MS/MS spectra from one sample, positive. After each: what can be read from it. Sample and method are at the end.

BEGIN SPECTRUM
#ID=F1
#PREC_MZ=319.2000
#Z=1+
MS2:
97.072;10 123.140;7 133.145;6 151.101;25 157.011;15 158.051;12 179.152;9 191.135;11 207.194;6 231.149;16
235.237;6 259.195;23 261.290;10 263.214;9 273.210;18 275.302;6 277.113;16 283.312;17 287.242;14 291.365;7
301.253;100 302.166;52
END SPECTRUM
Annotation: By mass alone: 133.145 C5H17N4+. Retention time: 502 s.

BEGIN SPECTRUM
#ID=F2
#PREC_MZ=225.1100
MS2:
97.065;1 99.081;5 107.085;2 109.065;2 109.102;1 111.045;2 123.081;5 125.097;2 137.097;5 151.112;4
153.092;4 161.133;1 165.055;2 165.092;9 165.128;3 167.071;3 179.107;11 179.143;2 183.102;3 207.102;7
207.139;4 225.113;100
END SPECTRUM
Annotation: By mass alone: 125.097 C8H13O+, 109.102 C8H13+, 107.085 C8H11+, 97.065 C6H9O+. Retention time: 226 s.

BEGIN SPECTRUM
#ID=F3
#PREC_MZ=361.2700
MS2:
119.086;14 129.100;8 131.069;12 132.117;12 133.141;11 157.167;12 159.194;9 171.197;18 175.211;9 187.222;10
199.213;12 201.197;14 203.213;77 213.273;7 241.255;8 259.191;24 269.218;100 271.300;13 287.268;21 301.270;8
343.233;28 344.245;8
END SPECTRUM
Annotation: By mass alone: 119.086 C9H11+. Retention time: 408 s.

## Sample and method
Source: Homo sapiens
Instrument: LTQ Velos ETD
Preparation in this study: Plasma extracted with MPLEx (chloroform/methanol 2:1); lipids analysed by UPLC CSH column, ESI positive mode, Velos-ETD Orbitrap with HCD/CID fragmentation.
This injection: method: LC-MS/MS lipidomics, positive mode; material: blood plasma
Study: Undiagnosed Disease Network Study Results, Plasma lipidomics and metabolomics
